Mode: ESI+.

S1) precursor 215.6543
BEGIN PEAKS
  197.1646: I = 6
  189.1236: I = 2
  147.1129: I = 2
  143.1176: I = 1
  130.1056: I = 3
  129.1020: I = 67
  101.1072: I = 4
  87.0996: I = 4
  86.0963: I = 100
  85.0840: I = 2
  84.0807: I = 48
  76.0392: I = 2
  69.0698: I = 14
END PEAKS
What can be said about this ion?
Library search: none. No formula scored well. Eluted at 199 s.

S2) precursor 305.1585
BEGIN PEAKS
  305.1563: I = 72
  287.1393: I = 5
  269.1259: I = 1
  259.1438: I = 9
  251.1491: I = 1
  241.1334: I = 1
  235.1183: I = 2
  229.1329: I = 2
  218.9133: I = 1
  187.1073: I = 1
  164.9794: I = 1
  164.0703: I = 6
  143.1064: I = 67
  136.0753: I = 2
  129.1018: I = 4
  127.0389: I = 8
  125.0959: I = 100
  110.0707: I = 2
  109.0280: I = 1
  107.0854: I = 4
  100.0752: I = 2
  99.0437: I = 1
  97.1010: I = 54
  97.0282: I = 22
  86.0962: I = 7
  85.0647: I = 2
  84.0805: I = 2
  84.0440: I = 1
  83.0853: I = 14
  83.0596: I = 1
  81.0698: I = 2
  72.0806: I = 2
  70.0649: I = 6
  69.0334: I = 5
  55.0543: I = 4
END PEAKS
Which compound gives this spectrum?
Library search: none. Ranked ion formulas (unconfirmed): C14H25O7+ 0.57. If right, neutral C14H24O7, [M+H]+. Under C14H25O7+: assigned ions: 143.1064 C8H15O2+, 127.0389 C6H7O3+, 125.0959 C8H13O+, 97.1010 C7H13+, 97.0282 C5H5O2+, 83.0853 C6H11+, 69.0334 C4H5O+, 55.0543 C4H7+. Neutral losses: C6H10O5 to 143.1064, C6H12O6 to 125.0959. Eluted at 206 s.

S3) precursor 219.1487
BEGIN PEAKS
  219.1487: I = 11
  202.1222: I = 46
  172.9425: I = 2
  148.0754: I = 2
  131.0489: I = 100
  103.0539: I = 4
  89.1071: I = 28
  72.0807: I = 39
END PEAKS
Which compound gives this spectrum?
Likely Cinnamoyl putrescin, NCCCCNC(=O)C=Cc1ccccc1 or a close isomer (C13H18N2O, [M+H]+). (p = 0.84). Eluted at 220 s.
Structure candidates for C13H18N2O [M+H]+, most likely first: Cinnamoyl putrescin, NCCCCNC(=O)C=Cc1ccccc1, p=34%; other, p=66%
Peak formulas, by exact mass: 219.1487 = C13H19N2O+ (precursor); 202.1222 = C13H16NO+ loss of NH3; 131.0489 = C9H7O+ loss of C4H12N2; 103.0539 = C8H7+ loss of C5H12N2O; 89.1071 = C4H13N2+ loss of C9H6O; 72.0807 = C4H10N+ loss of C9H9NO

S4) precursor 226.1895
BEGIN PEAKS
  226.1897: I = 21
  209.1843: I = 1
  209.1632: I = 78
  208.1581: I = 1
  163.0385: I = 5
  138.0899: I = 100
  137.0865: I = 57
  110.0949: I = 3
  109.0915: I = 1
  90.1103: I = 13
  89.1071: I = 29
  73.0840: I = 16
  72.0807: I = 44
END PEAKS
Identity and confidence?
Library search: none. No formula scored well. Neutral losses: NH3 to 209.1632. Fragments with one fitting formula: 89.1071 C4H13N2+, 72.0807 C4H10N+. Eluted at 218 s.

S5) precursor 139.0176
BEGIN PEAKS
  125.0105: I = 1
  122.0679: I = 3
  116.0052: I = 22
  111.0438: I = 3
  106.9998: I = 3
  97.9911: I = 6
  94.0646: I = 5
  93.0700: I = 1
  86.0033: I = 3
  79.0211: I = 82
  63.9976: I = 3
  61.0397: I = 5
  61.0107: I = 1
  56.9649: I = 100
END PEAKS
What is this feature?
Reads as calcium adduct ion (CaC4H7N2O+). (p = 0.92). Eluted at 208 s.

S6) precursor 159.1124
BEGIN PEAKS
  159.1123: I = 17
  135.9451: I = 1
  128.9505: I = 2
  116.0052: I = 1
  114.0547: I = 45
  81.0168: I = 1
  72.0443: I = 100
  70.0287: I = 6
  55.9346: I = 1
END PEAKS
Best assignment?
[M+H]+ of C7H14N2O2; best candidate, uncertain: N,N-dimethylmorpholine-4-carboxamide, CN(C)C(=O)N1CCOCC1. Class: Oxazinanes. (p = 0.63). Eluted at 209 s.
Structure candidates for C7H14N2O2 [M+H]+, most likely first: N,N-dimethylmorpholine-4-carboxamide, CN(C)C(=O)N1CCOCC1, p=63%; other, p=37%
Peak formulas, by exact mass: 159.1123 = C7H15N2O2+ (precursor); 114.0547 = C5H8NO2+ loss of C2H7N; 72.0443 = C3H6NO+ loss of C4H9NO; 70.0287 = C3H4NO+ loss of C4H11NO

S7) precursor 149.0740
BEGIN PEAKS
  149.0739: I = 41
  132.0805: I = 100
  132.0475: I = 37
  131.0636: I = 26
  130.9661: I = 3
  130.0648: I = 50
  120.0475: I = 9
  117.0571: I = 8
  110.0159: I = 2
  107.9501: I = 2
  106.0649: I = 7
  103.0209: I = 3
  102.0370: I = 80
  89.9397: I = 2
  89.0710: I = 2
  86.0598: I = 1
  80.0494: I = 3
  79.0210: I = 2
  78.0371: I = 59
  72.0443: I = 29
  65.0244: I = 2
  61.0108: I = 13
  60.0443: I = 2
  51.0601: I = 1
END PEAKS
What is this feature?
Ion formula C5H13N2OS+; adduct and structure open. (p = 0.98). Eluted at 214 s.
Peak formulas, by exact mass: 149.0739 = C5H13N2OS+ (precursor); 132.0475 = C5H10NOS+ loss of NH3; 131.0636 = C5H11N2S+ loss of H2O; 120.0475 = C4H10NOS+ loss of CH3N; 102.0370 = C4H8NS+ loss of CH5NO; 78.0371 = C2H8NS+ loss of C3H5NO; 72.0443 = C3H6NO+ loss of C2H7NS; 61.0108 = C2H5S+ loss of C3H8N2O

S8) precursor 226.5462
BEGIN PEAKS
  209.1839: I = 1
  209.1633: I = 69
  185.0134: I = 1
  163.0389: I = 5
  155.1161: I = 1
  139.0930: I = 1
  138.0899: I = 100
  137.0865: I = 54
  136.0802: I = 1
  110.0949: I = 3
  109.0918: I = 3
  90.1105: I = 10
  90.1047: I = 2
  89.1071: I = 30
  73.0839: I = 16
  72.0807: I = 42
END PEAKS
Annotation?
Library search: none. No formula scored well. Eluted at 218 s.

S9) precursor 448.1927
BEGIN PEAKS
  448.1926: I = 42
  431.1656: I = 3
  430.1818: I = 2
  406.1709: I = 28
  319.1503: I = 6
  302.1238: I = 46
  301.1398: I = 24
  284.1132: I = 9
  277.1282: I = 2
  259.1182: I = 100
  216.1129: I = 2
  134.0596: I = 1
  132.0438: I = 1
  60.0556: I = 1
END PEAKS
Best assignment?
[M+H]+ of C19H25N7O6; best candidate, uncertain: NC1=NC2NCC(CNc3ccc(C(=O)NC(CCC(=O)O)C(=O)O)cc3)NC2C(=O)N1. (p = 0.60). Eluted at 203 s.
Structure candidates for C19H25N7O6 [M+H]+, most likely first: NC1=NC2NCC(CNc3ccc(C(=O)NC(CCC(=O)O)C(=O)O)cc3)NC2C(=O)N1, p=60%; other, p=40%
Peak formulas, by exact mass: 448.1926 = C19H26N7O6+ (precursor); 406.1709 = C18H24N5O6+ loss of CH2N2; 319.1503 = C14H19N6O3+ loss of C5H7NO3; 302.1238 = C14H16N5O3+ loss of C5H10N2O3; 259.1182 = C13H15N4O2+ loss of C6H11N3O4

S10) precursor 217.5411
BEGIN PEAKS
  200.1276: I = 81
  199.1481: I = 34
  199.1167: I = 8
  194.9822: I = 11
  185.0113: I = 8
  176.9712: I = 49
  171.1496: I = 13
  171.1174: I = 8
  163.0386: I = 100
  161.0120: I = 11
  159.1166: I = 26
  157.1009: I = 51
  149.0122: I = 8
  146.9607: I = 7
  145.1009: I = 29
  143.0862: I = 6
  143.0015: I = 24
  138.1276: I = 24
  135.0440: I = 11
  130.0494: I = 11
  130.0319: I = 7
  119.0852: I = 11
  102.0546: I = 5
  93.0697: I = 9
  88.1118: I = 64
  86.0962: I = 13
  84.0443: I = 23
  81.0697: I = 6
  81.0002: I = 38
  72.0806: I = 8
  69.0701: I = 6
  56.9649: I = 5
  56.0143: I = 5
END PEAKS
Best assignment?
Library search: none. No formula scored well. Eluted at 220 s.

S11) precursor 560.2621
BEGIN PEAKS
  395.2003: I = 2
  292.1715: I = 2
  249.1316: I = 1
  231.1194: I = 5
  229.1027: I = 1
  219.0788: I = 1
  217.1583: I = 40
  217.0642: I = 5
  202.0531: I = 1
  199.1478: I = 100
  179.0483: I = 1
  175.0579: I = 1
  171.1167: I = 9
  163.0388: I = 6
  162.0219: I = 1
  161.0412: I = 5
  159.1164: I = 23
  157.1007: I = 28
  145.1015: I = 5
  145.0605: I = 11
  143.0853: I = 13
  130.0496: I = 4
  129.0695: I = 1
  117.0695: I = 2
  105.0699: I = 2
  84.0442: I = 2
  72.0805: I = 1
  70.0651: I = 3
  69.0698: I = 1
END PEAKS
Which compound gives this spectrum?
Tentative composition C25H42N3O9S+. (p = 0.66). Eluted at 218 s.
Peak formulas, by exact mass: 231.1194 = C15H19S+; 217.1583 = C15H21O+; 199.1478 = C15H19+; 171.1167 = C13H15+; 163.0388 = C9H7O3+; 161.0412 = C10H9S+; 159.1164 = C12H15+; 157.1007 = C12H13+; 145.1015 = C11H13+; 145.0605 = C5H9N2O3+; 143.0853 = C11H11+

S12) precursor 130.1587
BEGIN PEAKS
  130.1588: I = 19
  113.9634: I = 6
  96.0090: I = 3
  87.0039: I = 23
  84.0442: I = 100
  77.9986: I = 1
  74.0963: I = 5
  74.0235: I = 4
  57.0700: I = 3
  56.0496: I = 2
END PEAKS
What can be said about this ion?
Ion formula C8H20N+; adduct and structure open. Much of the strong signal is not assigned to this ion. Eluted at 212 s.

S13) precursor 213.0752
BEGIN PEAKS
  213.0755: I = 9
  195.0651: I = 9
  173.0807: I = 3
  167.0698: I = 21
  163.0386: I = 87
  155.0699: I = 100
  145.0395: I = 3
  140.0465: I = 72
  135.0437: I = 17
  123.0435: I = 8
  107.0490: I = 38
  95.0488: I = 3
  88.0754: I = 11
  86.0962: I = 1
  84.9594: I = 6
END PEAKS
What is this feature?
Tentatively Danielone, COc1cc(C(=O)CO)cc(OC)c1O or a related isomer (C10H12O5, [M+H]+). Class: Organooxygen compounds. (p = 0.53). Eluted at 203 s.
Structure candidates for C10H12O5 [M+H]+, most likely first: Danielone, COc1cc(C(=O)CO)cc(OC)c1O, p=44%; other, p=56%
Peak formulas, by exact mass: 213.0755 = C10H13O5+ (precursor); 195.0651 = C10H11O4+ loss of H2O; 167.0698 = C9H11O3+ loss of CH2O2; 163.0386 = C9H7O3+ loss of CH6O2; 155.0699 = C8H11O3+ loss of C2H2O2; 140.0465 = C7H8O3+•; 135.0437 = C8H7O2+ loss of C2H6O3; 123.0435 = C7H7O2+ loss of C3H6O3; 107.0490 = C7H7O+ loss of C3H6O4

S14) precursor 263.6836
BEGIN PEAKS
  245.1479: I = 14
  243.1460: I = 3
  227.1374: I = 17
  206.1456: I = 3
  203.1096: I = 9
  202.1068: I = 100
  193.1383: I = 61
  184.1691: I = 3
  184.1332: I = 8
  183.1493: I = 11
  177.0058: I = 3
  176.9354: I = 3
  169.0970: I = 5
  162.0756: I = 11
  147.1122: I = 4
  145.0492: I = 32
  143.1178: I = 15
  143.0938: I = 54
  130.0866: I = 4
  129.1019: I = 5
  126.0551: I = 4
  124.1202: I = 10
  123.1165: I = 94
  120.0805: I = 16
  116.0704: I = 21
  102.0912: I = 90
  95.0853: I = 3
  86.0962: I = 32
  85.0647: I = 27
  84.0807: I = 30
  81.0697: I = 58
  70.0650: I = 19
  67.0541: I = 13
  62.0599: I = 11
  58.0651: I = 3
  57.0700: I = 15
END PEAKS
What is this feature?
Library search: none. No formula scored well. Fragments with one fitting formula: 62.0599 C2H8NO+, 57.0700 C4H9+. Eluted at 214 s.

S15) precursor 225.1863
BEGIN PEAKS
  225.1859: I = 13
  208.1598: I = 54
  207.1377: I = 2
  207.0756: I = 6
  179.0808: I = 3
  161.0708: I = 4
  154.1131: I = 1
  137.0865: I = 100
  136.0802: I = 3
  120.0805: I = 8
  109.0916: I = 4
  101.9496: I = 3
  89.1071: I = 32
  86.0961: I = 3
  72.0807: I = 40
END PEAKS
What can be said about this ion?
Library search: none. No formula scored well. Neutral losses: NH3 to 208.1598. Eluted at 220 s.

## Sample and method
Source: Nicotiana benthamiana
Mass spectrometer: Q Exactive
Preparation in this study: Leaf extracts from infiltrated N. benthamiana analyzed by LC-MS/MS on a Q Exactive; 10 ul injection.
Treatment: cinnamic acid-d6 injection
Material: leaf
Genotype: expressing PmSPS1 and PmSPS2
Dataset: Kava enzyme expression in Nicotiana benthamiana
Tags: isotope labeling, Nicotiana benthamiana expression, kavalactone biosynthesis
